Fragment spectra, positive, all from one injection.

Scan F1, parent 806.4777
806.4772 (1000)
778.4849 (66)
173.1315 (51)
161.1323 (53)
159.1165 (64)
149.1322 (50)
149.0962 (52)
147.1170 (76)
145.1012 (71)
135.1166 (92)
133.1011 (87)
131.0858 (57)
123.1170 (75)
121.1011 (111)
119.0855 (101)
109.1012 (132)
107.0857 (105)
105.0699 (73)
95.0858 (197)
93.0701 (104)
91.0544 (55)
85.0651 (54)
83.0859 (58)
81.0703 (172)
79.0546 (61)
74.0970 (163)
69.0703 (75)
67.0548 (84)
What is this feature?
Precursor loses CO to 778.4849. Low-mass fragments fit 161.1323 C12H17+, 149.1322 C11H17+, 149.0962 C10H13O+, 119.0855 C9H11+, 109.1012 C8H13+, 107.0857 C8H11+, 105.0699 C8H9+, 95.0858 C7H11+, 93.0701 C7H9+, 91.0544 C7H7+, 85.0651 C5H9O+, 83.0859 C6H11+, 81.0703 C6H9+, 79.0546 C6H7+, 74.0970 C4H12N+, 69.0703 C5H9+. Formula: undetermined. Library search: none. Retention 8.9 min.

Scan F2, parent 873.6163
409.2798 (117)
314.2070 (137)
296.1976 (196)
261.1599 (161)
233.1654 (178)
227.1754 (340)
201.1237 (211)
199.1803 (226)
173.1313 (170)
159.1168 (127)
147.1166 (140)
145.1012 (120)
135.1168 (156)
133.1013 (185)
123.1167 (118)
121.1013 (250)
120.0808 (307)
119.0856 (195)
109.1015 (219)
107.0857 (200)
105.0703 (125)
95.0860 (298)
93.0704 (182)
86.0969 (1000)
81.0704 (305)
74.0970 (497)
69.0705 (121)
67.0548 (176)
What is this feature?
Low-mass fragments fit 120.0808 C8H10N+, 119.0856 C9H11+, 109.1015 C8H13+, 107.0857 C8H11+, 105.0703 C8H9+, 95.0860 C7H11+, 93.0704 C7H9+, 86.0969 C5H12N+, 81.0704 C6H9+. Formula: undetermined. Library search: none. Retention 9.0 min.

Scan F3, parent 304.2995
304.2995 (848) [C21H38N+ (precursor)]
213.2400 (65)
212.2372 (386) [C14H30N+ (C7H8 lost)]
191.1793 (55) [C14H23+ (C7H15N lost)]
159.1170 (45)
149.1326 (43) [C11H17+ (C10H21N lost)]
149.0963 (49)
147.1168 (63)
145.1015 (56)
135.1168 (55)
133.1011 (66)
123.1166 (63)
121.1012 (77)
119.0858 (61) [C9H11+ (C12H27N lost)]
109.1013 (109) [C8H13+ (C13H25N lost)]
109.0649 (75)
107.0858 (96) [C8H11+ (C13H27N lost)]
105.0702 (63) [C8H9+ (C13H29N lost)]
95.0859 (139) [C7H11+]
93.0703 (65) [C7H9+]
92.0580 (87)
91.0547 (1000) [C7H7+]
83.0859 (52) [C6H11+]
81.0704 (123) [C6H9+]
69.0705 (64) [C5H9+]
67.0549 (55) [C5H7+]
58.0658 (404) [C3H8N+]
57.0706 (45) [C4H9+]
What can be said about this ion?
Likely Benzododecinium, CCCCCCCCCCCC[N+](C)(C)Cc1ccccc1 or a close isomer (C21H38N, [M]+). Likely class: Benzene and substituted derivatives. A better scan would help confirm this. (p = 0.78). Retention 9.0 min.
Possible structures for C21H38N [M]+ (probability): Benzododecinium, CCCCCCCCCCCC[N+](C)(C)Cc1ccccc1 78%; something else 22%

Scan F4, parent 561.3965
561.3971 (1000) [C28H58NaO9+ (precursor)]
384.3092 (55)
364.2819 (42)
173.1329 (39) [C13H17+]
161.1323 (43) [C12H17+]
159.1171 (48)
147.1166 (56)
145.1011 (59)
135.1168 (52)
135.0802 (37) [C9H11O+]
133.1013 (71)
131.0854 (43)
123.1167 (56)
121.1014 (87)
119.0855 (79) [C9H11+]
109.1015 (104) [C8H13+]
107.0857 (92) [C8H11+]
105.0701 (62) [C8H9+]
95.0859 (135) [C7H11+]
93.0702 (82) [C7H9+]
83.0859 (63) [C6H11+]
81.0704 (126) [C6H9+]
79.0548 (40) [C6H7+]
74.0970 (313)
69.0704 (78) [C5H9+]
67.0549 (62) [C5H7+]
57.0706 (56) [C4H9+]
55.0549 (48) [C4H7+]
Identity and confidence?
Ion formula probably C28H58NaO9+. Another ion of the same compound would help confirm this. (p = 0.60). Retention 9.1 min.

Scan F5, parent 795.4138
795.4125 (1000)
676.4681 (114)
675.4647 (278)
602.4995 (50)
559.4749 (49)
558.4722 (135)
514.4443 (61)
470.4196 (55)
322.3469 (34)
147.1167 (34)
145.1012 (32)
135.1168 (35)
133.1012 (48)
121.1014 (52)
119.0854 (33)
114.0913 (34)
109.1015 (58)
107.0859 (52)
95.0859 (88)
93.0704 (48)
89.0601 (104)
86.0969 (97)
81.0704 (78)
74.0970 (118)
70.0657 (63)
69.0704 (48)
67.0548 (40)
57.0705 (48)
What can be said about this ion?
Low-mass fragments fit 119.0854 C9H11+, 114.0913 C6H12NO+, 109.1015 C8H13+, 107.0859 C8H11+, 95.0859 C7H11+, 93.0704 C7H9+, 89.0601 C4H9O2+, 86.0969 C5H12N+, 81.0704 C6H9+. Formula: undetermined. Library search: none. Retention 9.2 min.

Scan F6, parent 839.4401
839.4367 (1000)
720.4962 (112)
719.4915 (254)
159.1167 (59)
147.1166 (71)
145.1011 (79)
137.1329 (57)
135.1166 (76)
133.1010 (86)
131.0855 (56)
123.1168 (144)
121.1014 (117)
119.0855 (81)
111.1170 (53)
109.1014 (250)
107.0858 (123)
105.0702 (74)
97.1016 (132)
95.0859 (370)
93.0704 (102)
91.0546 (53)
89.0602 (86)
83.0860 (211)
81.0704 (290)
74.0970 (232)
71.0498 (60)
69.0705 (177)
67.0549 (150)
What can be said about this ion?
Low-mass fragments fit 137.1329 C10H17+, 119.0855 C9H11+, 111.1170 C8H15+, 109.1014 C8H13+, 107.0858 C8H11+, 105.0702 C8H9+, 97.1016 C7H13+, 95.0859 C7H11+, 93.0704 C7H9+, 91.0546 C7H7+, 89.0602 C4H9O2+, 83.0860 C6H11+, 81.0704 C6H9+. Formula: undetermined. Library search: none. Retention 9.2 min.

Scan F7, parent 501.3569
501.3584 (675) [C31H49O5+ (precursor)]
441.3360 (295) [C29H45O3+ (C2H4O2 lost)]
235.1692 (714) [C15H23O2+]
215.1428 (244) [C15H19O+]
189.1636 (370) [C14H21+]
165.0910 (206) [C10H13O2+]
147.1168 (221)
135.1169 (246)
135.0805 (302) [C9H11O+]
133.1010 (339)
131.0704 (249) [C6H11O3+]
123.1169 (196)
121.1013 (318)
121.0649 (332) [C8H9O+]
119.0857 (300) [C9H11+]
109.1013 (326) [C8H13+]
107.0858 (351) [C8H11+]
105.0702 (223) [C8H9+]
103.0393 (1000) [C4H7O3+]
95.0859 (511) [C7H11+]
93.0702 (292) [C7H9+]
89.0601 (241)
87.0445 (582) [C4H7O2+]
81.0704 (373) [C6H9+]
74.0970 (441)
71.0861 (597) [C5H11+]
69.0704 (240) [C5H9+]
57.0706 (505) [C4H9+]
Best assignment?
Ion formula probably C31H49O5+. (p = 0.89). Retention 9.3 min.

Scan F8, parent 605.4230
605.4235 (1000) [C30H62NaO10+ (precursor)]
191.1794 (57) [C14H23+]
173.1326 (47) [C13H17+]
159.1168 (50)
147.1171 (43)
145.1010 (45)
135.1169 (68)
133.1011 (59)
132.1017 (42)
131.0854 (36)
123.1169 (49)
121.1015 (86)
119.0857 (55) [C9H11+]
109.1015 (97) [C8H13+]
107.0858 (88) [C8H11+]
105.0703 (47) [C8H9+]
103.0393 (84) [C4H7O3+]
95.0859 (129) [C7H11+]
93.0703 (79) [C7H9+]
87.0445 (47) [C4H7O2+]
83.0861 (48) [C6H11+]
81.0704 (109) [C6H9+]
74.0970 (155)
71.0862 (38) [C5H11+]
69.0705 (66) [C5H9+]
67.0549 (52) [C5H7+]
57.0705 (60) [C4H9+]
55.0549 (39) [C4H7+]
What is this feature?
Ion formula probably C30H62NaO10+. Another ion of the same compound would help confirm this. (p = 0.85). Retention 9.5 min.

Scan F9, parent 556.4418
177.1120 (112) [C8H17O4+]
133.0859 (481)
95.0859 (50) [C7H11+]
90.0634 (47)
89.0601 (1000) [C4H9O2+]
87.0445 (46) [C4H7O2+]
81.0704 (42) [C6H9+]
74.0970 (62)
Which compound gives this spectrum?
Tentatively Octaethylene glycol monododecyl ether, CCCCCCCCCCCCOCCOCCOCCOCCOCCOCCOCCOCCO or a related isomer (C28H58O9, [M+NH4]+). Likely class: Organooxygen compounds. (p = 0.52). Retention 9.5 min.
Possible structures for C28H58O9 [M+NH4]+ (probability): Octaethylene glycol monododecyl ether, CCCCCCCCCCCCOCCOCCOCCOCCOCCOCCOCCOCCO 40%; something else 60%

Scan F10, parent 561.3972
561.3973 (1000) [C28H58NaO9+ (precursor)]
191.1794 (21) [C14H23+]
161.1328 (21) [C12H17+]
159.1165 (23)
149.1328 (21) [C11H17+]
147.1167 (25)
135.1168 (30)
133.1012 (26)
131.0854 (24)
123.1172 (30)
121.1014 (43)
119.0857 (29) [C9H11+]
109.1014 (49) [C8H13+]
107.0859 (41) [C8H11+]
105.0706 (24) [C8H9+]
103.0393 (61) [C4H7O3+]
97.1017 (23) [C7H13+]
95.0859 (69) [C7H11+]
93.0703 (38) [C7H9+]
87.0445 (34) [C4H7O2+]
83.0861 (35) [C6H11+]
81.0704 (55) [C6H9+]
74.0970 (144)
71.0862 (29) [C5H11+]
69.0705 (46) [C5H9+]
67.0548 (27) [C5H7+]
57.0706 (42) [C4H9+]
55.0550 (24) [C4H7+]
What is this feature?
Ion formula C28H58NaO9+; adduct and structure open. Another ion of the same compound would help confirm this. (p = 0.98). Retention 9.5 min.

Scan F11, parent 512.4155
327.2013 (69) [C14H31O8+ (C12H27N lost)]
177.1121 (118) [C8H17O4+]
133.0860 (523)
121.1015 (41)
109.1015 (54) [C8H13+]
107.0859 (40) [C8H11+]
95.0859 (65) [C7H11+]
90.0636 (50)
89.0602 (1000) [C4H9O2+]
87.0445 (41) [C4H7O2+]
81.0704 (58) [C6H9+]
74.0970 (87)
69.0705 (41) [C5H9+]
57.0705 (47) [C4H9+]
Identity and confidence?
Tentatively Dodecylheptaglycol, CCCCCCCCCCCCOCCOCCOCCOCCOCCOCCOCCO or a related isomer (C26H54O8, [M+NH4]+). (p = 0.52). Retention 9.5 min.
Possible structures for C26H54O8 [M+NH4]+ (probability): Dodecylheptaglycol, CCCCCCCCCCCCOCCOCCOCCOCCOCCOCCOCCO 52%; something else 48%

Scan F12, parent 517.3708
517.3710 (1000) [C26H54NaO8+ (precursor)]
457.3635 (26)
326.3430 (23)
173.1327 (17) [C13H17+]
159.1171 (16)
147.1164 (26)
145.1012 (21)
135.1166 (21)
133.1012 (24)
131.0855 (17)
123.1168 (16)
121.1014 (28)
119.0859 (25) [C9H11+]
109.1015 (45) [C8H13+]
107.0857 (34) [C8H11+]
105.0699 (18) [C8H9+]
103.0391 (34) [C4H7O3+]
95.0860 (57) [C7H11+]
93.0704 (30) [C7H9+]
87.0445 (22) [C4H7O2+]
83.0861 (27) [C6H11+]
81.0704 (49) [C6H9+]
74.0970 (94)
71.0864 (20) [C5H11+]
69.0706 (32) [C5H9+]
67.0549 (24) [C5H7+]
57.0705 (31) [C4H9+]
55.0548 (16) [C4H7+]
What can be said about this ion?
C26H54NaO8+; most likely C26H54O8 as [M+Na]+. No structure assigned. Another ion of the same compound would help confirm this. (p = 0.87). Retention 9.5 min.

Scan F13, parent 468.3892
283.1748 (112) [C12H27O7+ (C12H27N lost)]
177.1120 (111)
135.1167 (48)
133.0860 (446)
121.1014 (64)
119.0859 (42) [C9H11+]
109.1016 (70) [C8H13+]
107.0858 (77) [C8H11+]
95.0860 (97) [C7H11+]
93.0703 (56) [C7H9+]
90.0635 (49)
89.0602 (1000)
83.0861 (42) [C6H11+]
81.0704 (90) [C6H9+]
74.0970 (62)
69.0705 (70) [C5H9+]
67.0548 (47) [C5H7+]
57.0706 (51) [C4H9+]
Best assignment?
C24H54NO7+; most likely C24H50O7 as [M+NH4]+. No structure assigned. (p = 0.74). Retention 9.6 min.
Possible structures for C24H50O7 [M+NH4]+ (probability): Hexaethylene glycol monododecyl ether, CCCCCCCCCCCCOCCOCCOCCOCCOCCOCCO 52%; something else 48%

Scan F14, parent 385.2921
385.2921 (1000) [C20H42NaO5+ (precursor)]
187.1116 (121)
173.1324 (21) [C13H17+]
171.1163 (20)
159.1164 (26)
149.1325 (19) [C11H17+]
147.1167 (18)
145.1008 (25)
135.1167 (31)
133.1009 (27)
123.1170 (27)
121.1012 (42)
119.0856 (27) [C9H11+]
109.1015 (48) [C8H13+]
107.0859 (39) [C8H11+]
103.0501 (18)
97.1018 (27) [C7H13+]
95.0858 (72) [C7H11+]
93.0703 (38) [C7H9+]
83.0859 (30) [C6H11+]
81.0704 (64) [C6H9+]
74.0967 (18)
71.0860 (27) [C5H11+]
69.0705 (55) [C5H9+]
67.0549 (29) [C5H7+]
60.0451 (52)
57.0705 (45) [C4H9+]
55.0549 (25) [C4H7+]
Best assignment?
Ion formula C20H42NaO5+; adduct and structure open. Another ion of the same compound would help confirm this. (p = 0.96). Retention 9.6 min.

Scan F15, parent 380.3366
218.2478 (142)
195.1225 (381) [C8H19O5+ (C12H27N lost)]
161.1325 (167) [C12H17+]
159.1171 (205)
147.1173 (160)
145.1008 (173)
135.1169 (176)
133.1008 (186)
133.0859 (323)
123.1167 (146)
121.1014 (236)
119.0861 (178) [C9H11+]
109.1017 (289) [C8H13+]
107.0858 (293) [C8H11+]
105.0702 (133) [C8H9+]
97.1015 (139) [C7H13+]
95.0859 (473) [C7H11+]
93.0702 (207) [C7H9+]
89.0602 (1000)
85.1017 (190) [C6H13+]
83.0861 (221) [C6H11+]
81.0704 (478) [C6H9+]
71.0861 (280) [C5H11+]
69.0705 (315) [C5H9+]
67.0548 (216) [C5H7+]
59.0496 (125) [C3H7O+]
57.0706 (294) [C4H9+]
55.0550 (135) [C4H7+]
What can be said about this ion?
Tentatively 3,6,9,12-Tetraoxatetracosan-1-ol, CCCCCCCCCCCCOCCOCCOCCOCCO or a related isomer (C20H42O5, [M+NH4]+). Likely class: Organooxygen compounds. (p = 0.52). Retention 9.6 min.
Possible structures for C20H42O5 [M+NH4]+ (probability): 3,6,9,12-Tetraoxatetracosan-1-ol, CCCCCCCCCCCCOCCOCCOCCOCCO 52%; something else 48%

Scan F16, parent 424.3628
263.1643 (172)
239.1479 (121)
161.1321 (105) [C12H17+]
159.1168 (111)
147.1166 (132)
145.1010 (126)
137.1326 (124) [C10H17+]
135.1169 (191)
133.1010 (162)
133.0858 (362)
123.1169 (141)
121.1015 (210)
119.0857 (149) [C9H11+]
109.1014 (309) [C8H13+]
107.0858 (233) [C8H11+]
105.0703 (123) [C8H9+]
97.1016 (120) [C7H13+]
95.0859 (428) [C7H11+]
93.0703 (171) [C7H9+]
89.0602 (1000)
85.1017 (160) [C6H13+]
83.0861 (226) [C6H11+]
81.0704 (455) [C6H9+]
71.0861 (274) [C5H11+]
69.0705 (489) [C5H9+]
67.0549 (149) [C5H7+]
57.0706 (581) [C4H9+]
55.0550 (119) [C4H7+]
Which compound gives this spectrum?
Tentatively Laureth-5, CCCCCCCCCCCCOCCOCCOCCOCCOCCO or a related isomer (C22H46O6, [M+NH4]+). (p = 0.51). Retention 9.7 min.
Possible structures for C22H46O6 [M+NH4]+ (probability): Laureth-5, CCCCCCCCCCCCOCCOCCOCCOCCOCCO 51%; CCCCCCC(C)CCCCOCCOCCOCCOCCOCCO 3%; CCCCCCCCC(C)CCOCCOCCOCCOCCOCCO 3%; something else 43%

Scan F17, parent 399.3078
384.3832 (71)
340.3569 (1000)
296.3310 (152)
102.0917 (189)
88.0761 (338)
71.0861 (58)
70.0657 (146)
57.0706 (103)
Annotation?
Low-mass fragments fit 102.0917 C5H12NO+, 88.0761 C4H10NO+. Formula: undetermined. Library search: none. Retention 9.7 min.

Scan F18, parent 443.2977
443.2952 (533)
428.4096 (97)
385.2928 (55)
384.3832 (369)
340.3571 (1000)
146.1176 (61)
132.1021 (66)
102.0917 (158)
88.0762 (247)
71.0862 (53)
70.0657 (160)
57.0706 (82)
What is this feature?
Low-mass fragments fit 146.1176 C7H16NO2+, 132.1021 C6H14NO2+, 102.0917 C5H12NO+, 88.0762 C4H10NO+. Formula: undetermined. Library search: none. Retention 9.7 min.

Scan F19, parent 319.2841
301.2150 (71)
273.2200 (61)
255.2097 (56)
191.1799 (51)
151.1115 (46) [C10H15O+ (C8H24O3 lost)]
151.0962 (93) [C6H15O4+ (C12H24 lost)]
149.0959 (49)
147.1169 (66)
145.1013 (50)
135.1167 (56)
133.1012 (67)
133.0860 (83)
123.1169 (72)
121.1012 (78)
119.0856 (51) [C9H11+]
109.1015 (108) [C8H13+]
107.0858 (92) [C8H11+]
105.0701 (51) [C8H9+]
95.0860 (121) [C7H11+]
93.0704 (59) [C7H9+]
90.0635 (63)
89.0602 (1000)
85.1017 (176) [C6H13+]
81.0704 (107) [C6H9+]
71.0861 (348) [C5H11+]
69.0706 (88) [C5H9+]
67.0549 (45) [C5H7+]
57.0705 (491) [C4H9+]
Identity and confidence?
Likely Triethylene Glycol Monododecyl Ether, CCCCCCCCCCCCOCCOCCOCCO or a close isomer (C18H38O4, [M+H]+). (p = 0.77). Retention 9.7 min.
Possible structures for C18H38O4 [M+H]+ (probability): Triethylene Glycol Monododecyl Ether, CCCCCCCCCCCCOCCOCCOCCO 77%; something else 23%

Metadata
Source given for the study: environmental samples
Acquired on: Q Exactive HF
Preparation in this study: Soil extracts analysed by LC-MS/MS on a Q Exactive HF in positive mode.
Setting: forest
Method: positive mode LC-MS/MS, Q Exactive HF
Material: forest soil
Title: Tuebingen Forest Soil Meta-Metabolome
Accession: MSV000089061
